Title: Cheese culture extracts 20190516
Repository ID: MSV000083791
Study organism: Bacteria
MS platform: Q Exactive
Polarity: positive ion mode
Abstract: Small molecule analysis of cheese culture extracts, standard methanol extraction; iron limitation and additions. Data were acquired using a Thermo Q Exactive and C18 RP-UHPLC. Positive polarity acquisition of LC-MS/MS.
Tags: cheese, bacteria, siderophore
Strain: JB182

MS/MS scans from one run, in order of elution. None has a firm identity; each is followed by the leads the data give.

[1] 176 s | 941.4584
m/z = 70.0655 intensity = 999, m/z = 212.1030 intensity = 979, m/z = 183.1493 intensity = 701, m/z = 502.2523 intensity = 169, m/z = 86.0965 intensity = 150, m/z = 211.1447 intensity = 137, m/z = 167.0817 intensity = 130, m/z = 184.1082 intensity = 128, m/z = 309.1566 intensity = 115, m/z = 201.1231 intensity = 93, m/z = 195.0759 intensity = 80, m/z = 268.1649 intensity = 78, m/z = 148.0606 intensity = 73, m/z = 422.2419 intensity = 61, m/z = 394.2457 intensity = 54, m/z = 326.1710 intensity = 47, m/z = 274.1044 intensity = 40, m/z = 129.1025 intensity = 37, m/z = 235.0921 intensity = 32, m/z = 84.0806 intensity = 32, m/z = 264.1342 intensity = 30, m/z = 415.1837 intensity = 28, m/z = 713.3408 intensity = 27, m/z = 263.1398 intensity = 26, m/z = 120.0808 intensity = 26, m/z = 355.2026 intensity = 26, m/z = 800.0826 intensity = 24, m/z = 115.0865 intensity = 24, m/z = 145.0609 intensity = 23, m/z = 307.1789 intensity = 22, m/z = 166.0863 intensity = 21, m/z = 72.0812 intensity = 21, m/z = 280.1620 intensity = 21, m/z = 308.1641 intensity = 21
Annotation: C40H65N10O16+; most likely C40H64N10O16 as [M+H]+. No structure assigned. Estimated probability 0.79.
Annotated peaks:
422.2419 C21H28N9O+
326.1710 C15H24N3O5+
212.1030 C9H14N3O3+
211.1447 C11H19N2O2+
201.1231 C9H17N2O3+
195.0759 C9H11N2O3+
184.1082 C8H14N3O2+
183.1493 C10H19N2O+
167.0817 C8H11N2O2+
148.0606 C5H10NO4+
86.0965 C5H12N+
70.0655 C4H8N+

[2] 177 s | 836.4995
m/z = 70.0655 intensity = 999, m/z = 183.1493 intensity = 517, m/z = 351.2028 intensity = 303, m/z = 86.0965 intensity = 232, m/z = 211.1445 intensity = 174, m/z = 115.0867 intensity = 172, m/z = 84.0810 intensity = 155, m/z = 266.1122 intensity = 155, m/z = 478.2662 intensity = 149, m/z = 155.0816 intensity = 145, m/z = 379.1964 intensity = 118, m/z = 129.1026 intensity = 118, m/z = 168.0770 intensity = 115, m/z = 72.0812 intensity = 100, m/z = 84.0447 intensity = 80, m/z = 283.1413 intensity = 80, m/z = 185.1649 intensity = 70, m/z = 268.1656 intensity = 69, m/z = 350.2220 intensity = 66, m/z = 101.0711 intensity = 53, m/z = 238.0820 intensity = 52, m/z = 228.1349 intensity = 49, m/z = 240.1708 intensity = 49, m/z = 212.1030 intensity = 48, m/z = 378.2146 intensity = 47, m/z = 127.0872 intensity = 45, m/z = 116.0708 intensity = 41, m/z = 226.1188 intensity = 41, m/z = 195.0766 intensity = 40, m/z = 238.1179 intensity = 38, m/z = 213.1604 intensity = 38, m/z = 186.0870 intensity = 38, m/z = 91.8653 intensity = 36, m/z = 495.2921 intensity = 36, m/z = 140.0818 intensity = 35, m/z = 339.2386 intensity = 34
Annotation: Ion formula probably C38H66N11O10+. Estimated probability 0.52.
Annotated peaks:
268.1656 C13H22N3O3+
240.1708 C12H22N3O2+
238.0820 C10H12N3O4+
228.1349 C10H18N3O3+
226.1188 C10H16N3O3+
212.1030 C9H14N3O3+
211.1445 C11H19N2O2+
195.0766 C9H11N2O3+
185.1649 C10H21N2O+
183.1493 C10H19N2O+
168.0770 C7H10N3O2+
155.0816 C7H11N2O2+
129.1026 C6H13N2O+
127.0872 C6H11N2O+
116.0708 C5H10NO2+
115.0867 C5H11N2O+
101.0711 C4H9N2O+
86.0965 C5H12N+
84.0810 C5H10N+
84.0447 C4H6NO+
72.0812 C4H10N+
70.0655 C4H8N+
Possible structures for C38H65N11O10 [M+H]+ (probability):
CC(C)CC1NC(=O)C(C)NC(=O)C(C(C)C)N(C)C(=O)C2CCCN2C(=O)C(CC(C)C)NC(=O)C(CC(=O)O)NC(=O)CNC(=O)C(CCCN=C(N)N)NC1=O 0.15
not listed 0.85

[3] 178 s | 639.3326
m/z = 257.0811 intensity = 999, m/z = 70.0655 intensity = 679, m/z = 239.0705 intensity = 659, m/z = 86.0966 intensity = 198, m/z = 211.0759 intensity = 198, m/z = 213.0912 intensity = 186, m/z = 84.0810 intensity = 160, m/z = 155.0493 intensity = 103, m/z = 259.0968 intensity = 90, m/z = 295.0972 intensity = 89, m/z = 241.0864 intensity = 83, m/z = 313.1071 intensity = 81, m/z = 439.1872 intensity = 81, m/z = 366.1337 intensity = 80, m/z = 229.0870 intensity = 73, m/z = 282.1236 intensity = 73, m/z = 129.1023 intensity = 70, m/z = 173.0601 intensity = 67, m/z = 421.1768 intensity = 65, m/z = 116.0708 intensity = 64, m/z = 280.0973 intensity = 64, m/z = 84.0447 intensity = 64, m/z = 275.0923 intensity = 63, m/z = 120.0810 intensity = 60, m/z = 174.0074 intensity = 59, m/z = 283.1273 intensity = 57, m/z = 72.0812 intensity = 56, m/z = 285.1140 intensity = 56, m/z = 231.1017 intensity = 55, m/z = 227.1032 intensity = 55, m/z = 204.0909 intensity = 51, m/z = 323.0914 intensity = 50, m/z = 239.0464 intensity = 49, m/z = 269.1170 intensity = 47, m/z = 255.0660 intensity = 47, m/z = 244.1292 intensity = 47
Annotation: Tentatively O=C1CCC(=O)N(O)CCCCCN(O)C(=O)CCC(=O)NCCCCCN(O)C(=O)CCC(=O)N(O)CCCCCN1 or a related isomer (C27H48N6O10, [M+Na]+). Class: Macrolactams. A better scan would help confirm this. Estimated probability 0.51.
Annotated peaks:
439.1872 C24H27N2O6+
285.1140 C18H13N4+
282.1236 C16H16N3O2+
280.0973 C17H14NO3+
269.1170 C17H17O3+
259.0968 C15H15O4+
257.0811 C15H13O4+
244.1292 C10H18N3O4+
241.0864 C15H13O3+
231.1017 C14H15O3+
229.0870 C14H13O3+
227.1032 C10H15N2O4+
213.0912 C14H13O2+
211.0759 C14H11O2+
173.0601 C11H9O2+
155.0493 C11H7O+
129.1023 C6H13N2O+
120.0810 C8H10N+
116.0708 C5H10NO2+
86.0966 C5H12N+
84.0810 C5H10N+
84.0447 C4H6NO+
72.0812 C4H10N+
70.0655 C4H8N+
Possible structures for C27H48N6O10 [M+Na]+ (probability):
O=C1CCC(=O)N(O)CCCCCNC(=O)CCC(=O)N(O)CCCOCCNC(=O)CCC(=O)N(O)CCCCCN1 (in silico) 0.07
O=C1CCC(=O)N(O)CCCCCN(O)C(=O)CCC(=O)NCCCCCN(O)C(=O)CCC(=O)N(O)CCCCCN1 0.06
not listed 0.87

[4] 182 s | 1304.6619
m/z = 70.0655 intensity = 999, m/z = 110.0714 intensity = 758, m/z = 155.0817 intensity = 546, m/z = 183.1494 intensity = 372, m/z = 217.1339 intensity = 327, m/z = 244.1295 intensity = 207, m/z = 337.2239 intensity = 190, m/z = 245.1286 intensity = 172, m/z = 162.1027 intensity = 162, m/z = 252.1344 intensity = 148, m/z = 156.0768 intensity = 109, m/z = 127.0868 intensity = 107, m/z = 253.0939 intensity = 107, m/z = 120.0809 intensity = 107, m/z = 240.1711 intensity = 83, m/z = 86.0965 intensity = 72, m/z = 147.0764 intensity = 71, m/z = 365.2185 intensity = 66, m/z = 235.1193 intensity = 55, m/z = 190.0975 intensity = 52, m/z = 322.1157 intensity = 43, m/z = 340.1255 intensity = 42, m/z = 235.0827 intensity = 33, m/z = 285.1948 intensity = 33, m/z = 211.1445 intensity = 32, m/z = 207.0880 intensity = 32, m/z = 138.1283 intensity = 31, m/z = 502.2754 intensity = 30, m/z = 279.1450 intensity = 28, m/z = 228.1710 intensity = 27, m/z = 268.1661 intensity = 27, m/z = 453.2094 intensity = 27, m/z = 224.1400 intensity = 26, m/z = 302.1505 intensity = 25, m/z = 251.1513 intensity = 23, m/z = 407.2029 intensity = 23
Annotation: Fragments with one fitting formula: 162.1027 C9H12N3+, 156.0768 C6H10N3O2+, 155.0817 C7H11N2O2+, 147.0764 C5H11N2O3+, 127.0868 C6H11N2O+, 120.0809 C8H10N+, 110.0714 C5H8N3+, 86.0965 C5H12N+, 70.0655 C4H8N+.

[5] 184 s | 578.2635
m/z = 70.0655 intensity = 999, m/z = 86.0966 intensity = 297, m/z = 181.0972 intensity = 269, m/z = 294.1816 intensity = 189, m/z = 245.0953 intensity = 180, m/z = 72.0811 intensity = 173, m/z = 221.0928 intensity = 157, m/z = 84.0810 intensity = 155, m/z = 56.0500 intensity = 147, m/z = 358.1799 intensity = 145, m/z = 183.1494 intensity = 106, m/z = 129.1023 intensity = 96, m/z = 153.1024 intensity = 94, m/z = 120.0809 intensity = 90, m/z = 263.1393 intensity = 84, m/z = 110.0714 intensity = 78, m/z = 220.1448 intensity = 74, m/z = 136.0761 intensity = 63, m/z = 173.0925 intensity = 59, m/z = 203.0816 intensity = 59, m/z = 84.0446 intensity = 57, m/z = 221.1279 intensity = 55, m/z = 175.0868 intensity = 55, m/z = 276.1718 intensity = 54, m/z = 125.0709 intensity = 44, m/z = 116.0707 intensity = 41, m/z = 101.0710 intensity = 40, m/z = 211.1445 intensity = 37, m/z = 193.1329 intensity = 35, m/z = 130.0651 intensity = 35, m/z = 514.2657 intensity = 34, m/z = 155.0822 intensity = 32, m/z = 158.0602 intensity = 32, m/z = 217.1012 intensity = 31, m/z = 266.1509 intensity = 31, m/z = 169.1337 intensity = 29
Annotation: Fragments with one fitting formula: 173.0925 C7H13N2O3+, 153.1024 C8H13N2O+, 136.0761 C8H10NO+, 129.1023 C6H13N2O+, 120.0809 C8H10N+, 110.0714 C5H8N3+, 86.0966 C5H12N+, 84.0810 C5H10N+, 84.0446 C4H6NO+, 72.0811 C4H10N+, 70.0655 C4H8N+, 56.0500 C3H6N+.

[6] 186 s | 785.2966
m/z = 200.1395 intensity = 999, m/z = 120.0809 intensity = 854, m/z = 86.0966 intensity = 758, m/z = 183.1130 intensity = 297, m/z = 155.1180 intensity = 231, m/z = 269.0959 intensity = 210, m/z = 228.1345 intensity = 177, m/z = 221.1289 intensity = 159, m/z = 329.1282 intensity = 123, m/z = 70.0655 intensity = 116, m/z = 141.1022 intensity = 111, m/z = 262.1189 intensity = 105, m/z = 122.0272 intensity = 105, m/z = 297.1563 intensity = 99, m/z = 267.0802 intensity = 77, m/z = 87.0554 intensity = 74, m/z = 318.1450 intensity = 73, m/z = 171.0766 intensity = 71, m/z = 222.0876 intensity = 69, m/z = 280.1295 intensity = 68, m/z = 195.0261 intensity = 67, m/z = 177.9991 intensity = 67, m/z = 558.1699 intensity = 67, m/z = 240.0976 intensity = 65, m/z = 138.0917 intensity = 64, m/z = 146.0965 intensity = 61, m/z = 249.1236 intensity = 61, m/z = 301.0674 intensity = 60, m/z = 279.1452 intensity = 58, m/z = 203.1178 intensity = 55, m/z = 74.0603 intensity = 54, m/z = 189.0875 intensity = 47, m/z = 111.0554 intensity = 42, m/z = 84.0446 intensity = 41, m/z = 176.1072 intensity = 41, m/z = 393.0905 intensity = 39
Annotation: C32H49N8O11S2+; most likely C32H48N8O11S2 as [M+H]+. No structure assigned. Estimated probability 0.78.
Annotated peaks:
280.1295 C13H18N3O4+
262.1189 C13H16N3O3+
240.0976 C10H14N3O4+
228.1345 C10H18N3O3+
222.0876 C10H12N3O3+
203.1178 C12H15N2O+
200.1395 C9H18N3O2+
189.0875 C7H13N2O4+
176.1072 C11H14NO+
171.0766 C7H11N2O3+
155.1180 C8H15N2O+
146.0965 C10H12N+
141.1022 C7H13N2O+
138.0917 C8H12NO+
122.0272 C3H8NO2S+
120.0809 C8H10N+
111.0554 C5H7N2O+
87.0554 C3H7N2O+
86.0966 C5H12N+
84.0446 C4H6NO+
74.0603 C3H8NO+
70.0655 C4H8N+

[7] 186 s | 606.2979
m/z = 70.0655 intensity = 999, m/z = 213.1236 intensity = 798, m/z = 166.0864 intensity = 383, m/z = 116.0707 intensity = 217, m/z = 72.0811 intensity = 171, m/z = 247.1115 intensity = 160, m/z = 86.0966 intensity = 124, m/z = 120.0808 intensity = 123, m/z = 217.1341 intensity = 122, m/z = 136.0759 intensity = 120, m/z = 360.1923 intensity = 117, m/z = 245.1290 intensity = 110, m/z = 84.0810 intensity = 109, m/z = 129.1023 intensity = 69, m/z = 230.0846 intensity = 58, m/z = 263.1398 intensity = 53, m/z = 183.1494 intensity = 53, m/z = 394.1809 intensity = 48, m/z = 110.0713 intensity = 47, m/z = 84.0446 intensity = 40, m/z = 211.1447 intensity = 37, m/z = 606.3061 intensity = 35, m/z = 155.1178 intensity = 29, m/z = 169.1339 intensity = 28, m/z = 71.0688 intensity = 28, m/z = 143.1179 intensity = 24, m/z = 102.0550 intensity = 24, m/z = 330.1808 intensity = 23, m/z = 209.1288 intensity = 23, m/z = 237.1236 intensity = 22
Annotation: C29H44N5O7S+; most likely C29H43N5O7S as [M+H]+. No structure assigned. Estimated probability 0.77.
Annotated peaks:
263.1398 C14H19N2O3+
245.1290 C14H17N2O2+
230.0846 C10H16NO3S+
217.1341 C13H17N2O+
213.1236 C10H17N2O3+
183.1494 C10H19N2O+
166.0864 C9H12NO2+
136.0759 C8H10NO+
129.1023 C6H13N2O+
120.0808 C8H10N+
116.0707 C5H10NO2+
110.0713 C5H8N3+
86.0966 C5H12N+
84.0810 C5H10N+
84.0446 C4H6NO+
72.0811 C4H10N+
70.0655 C4H8N+

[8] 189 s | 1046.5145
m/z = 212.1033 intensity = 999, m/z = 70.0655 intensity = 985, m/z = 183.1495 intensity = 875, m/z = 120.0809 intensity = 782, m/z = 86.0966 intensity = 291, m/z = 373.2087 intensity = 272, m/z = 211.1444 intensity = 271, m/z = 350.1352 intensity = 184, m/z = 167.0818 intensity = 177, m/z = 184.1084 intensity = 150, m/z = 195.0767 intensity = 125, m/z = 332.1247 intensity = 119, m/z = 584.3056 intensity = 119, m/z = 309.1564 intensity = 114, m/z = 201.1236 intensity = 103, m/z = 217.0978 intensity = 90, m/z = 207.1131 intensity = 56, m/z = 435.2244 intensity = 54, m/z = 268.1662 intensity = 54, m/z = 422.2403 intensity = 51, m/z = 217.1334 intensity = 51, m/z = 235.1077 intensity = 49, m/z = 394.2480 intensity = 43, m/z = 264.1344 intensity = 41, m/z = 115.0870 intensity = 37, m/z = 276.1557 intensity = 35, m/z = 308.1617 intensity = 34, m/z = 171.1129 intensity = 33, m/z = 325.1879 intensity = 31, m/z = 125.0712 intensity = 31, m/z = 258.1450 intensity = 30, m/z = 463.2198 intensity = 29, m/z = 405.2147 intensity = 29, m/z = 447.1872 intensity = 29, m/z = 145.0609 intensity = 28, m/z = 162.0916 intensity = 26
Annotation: Fragments with one fitting formula: 167.0818 C8H11N2O2+, 120.0809 C8H10N+, 86.0966 C5H12N+, 70.0655 C4H8N+.
